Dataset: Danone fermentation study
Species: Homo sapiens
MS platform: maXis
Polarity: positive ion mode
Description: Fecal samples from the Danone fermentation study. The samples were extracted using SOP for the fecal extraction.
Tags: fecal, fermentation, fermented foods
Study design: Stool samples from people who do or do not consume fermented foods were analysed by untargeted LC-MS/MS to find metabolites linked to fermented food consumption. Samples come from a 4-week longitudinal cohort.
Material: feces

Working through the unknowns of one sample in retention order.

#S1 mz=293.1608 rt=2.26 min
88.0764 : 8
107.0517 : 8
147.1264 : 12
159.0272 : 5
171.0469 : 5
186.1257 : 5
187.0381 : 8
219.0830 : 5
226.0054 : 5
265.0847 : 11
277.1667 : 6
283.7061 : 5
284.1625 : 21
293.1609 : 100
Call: By mass alone: 88.0764 C4H10NO+.

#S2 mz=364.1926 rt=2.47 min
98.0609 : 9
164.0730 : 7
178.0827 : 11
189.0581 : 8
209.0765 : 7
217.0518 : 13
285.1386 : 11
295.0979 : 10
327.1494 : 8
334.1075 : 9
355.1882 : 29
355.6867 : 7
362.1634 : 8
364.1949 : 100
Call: By mass alone: 98.0609 C5H8NO+.

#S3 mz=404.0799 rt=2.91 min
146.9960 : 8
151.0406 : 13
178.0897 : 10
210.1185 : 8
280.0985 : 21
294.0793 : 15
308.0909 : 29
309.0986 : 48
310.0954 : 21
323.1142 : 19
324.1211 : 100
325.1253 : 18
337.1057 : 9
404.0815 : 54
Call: Ion C19H18NO7S+, likely [M+H]+ of C19H17NO7S; structure open. Estimated probability 0.75.
Assigned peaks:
404.0815 C19H18NO7S+ precursor
324.1211 C19H18NO4+ (SO3 lost)
323.1142 C19H17NO4+•
309.0986 C18H15NO4+•
308.0909 C18H14NO4+ (CH4O3S lost)

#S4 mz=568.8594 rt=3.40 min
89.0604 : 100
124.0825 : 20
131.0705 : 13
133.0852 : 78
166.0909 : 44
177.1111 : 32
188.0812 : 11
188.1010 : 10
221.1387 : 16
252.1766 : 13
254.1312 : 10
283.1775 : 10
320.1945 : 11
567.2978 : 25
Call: By mass alone: 131.0705 C6H11O3+, 89.0604 C4H9O2+. Possible markers: 89.0604 (polyethylene glycol unit).

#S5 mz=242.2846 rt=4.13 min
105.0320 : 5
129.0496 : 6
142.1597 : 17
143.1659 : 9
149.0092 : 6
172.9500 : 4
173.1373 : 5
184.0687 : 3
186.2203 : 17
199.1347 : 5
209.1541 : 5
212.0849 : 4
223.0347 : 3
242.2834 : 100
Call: Composition C16H36N+; not identified further.

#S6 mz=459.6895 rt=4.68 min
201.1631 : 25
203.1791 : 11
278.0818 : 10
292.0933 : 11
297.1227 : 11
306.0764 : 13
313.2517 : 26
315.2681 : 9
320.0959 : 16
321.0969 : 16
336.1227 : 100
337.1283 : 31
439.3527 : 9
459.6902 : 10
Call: Not annotated.

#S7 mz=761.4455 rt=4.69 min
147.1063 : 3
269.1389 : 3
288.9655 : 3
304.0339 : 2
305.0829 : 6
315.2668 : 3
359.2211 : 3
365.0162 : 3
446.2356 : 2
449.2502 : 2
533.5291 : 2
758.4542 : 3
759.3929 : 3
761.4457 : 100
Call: Best ion formula, uncertain: C40H66NaO12+.

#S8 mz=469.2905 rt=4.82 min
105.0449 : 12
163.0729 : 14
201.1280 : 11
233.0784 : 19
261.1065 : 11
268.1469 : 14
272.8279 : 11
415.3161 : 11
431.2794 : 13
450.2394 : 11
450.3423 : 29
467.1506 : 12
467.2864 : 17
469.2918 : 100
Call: Best ion formula, uncertain: C27H42NaO5+. Another ion of the same compound would help confirm this.

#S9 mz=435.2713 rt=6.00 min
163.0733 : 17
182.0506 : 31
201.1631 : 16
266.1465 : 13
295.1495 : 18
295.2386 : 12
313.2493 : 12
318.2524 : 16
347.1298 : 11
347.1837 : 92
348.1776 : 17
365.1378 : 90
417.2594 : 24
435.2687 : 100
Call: Precursor loses H2O to 417.2594.

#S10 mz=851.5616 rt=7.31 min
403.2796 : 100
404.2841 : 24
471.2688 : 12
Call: Best ion formula, uncertain: C49H80NaO10+. Another ion of the same compound would help confirm this. Estimated probability 0.55.
Assigned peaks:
471.2688 C26H40NaO6+
403.2796 C23H40NaO4+

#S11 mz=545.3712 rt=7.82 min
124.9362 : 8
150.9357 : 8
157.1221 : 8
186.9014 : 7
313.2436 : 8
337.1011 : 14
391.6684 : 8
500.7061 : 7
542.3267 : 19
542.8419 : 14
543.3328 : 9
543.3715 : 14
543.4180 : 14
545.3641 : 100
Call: No annotation.

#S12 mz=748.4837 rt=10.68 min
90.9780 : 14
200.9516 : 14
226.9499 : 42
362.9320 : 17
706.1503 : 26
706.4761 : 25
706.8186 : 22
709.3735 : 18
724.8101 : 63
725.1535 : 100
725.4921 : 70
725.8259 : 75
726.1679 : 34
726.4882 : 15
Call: Best ion formula, uncertain: C38H70NO13+. Much of the strong signal is not assigned to this ion.

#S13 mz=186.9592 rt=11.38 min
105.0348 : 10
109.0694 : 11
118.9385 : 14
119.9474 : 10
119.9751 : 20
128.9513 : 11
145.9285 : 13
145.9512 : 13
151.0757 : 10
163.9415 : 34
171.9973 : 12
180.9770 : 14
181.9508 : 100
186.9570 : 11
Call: Likely inorganic or metal-containing ion. Estimated probability 0.65.

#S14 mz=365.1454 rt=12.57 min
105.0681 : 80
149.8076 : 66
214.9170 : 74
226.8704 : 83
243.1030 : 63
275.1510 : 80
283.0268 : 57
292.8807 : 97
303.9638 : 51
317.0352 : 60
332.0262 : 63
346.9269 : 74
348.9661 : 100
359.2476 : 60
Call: Best ion formula, uncertain: C19H22N2NaO4+. Another ion of the same compound would help confirm this.
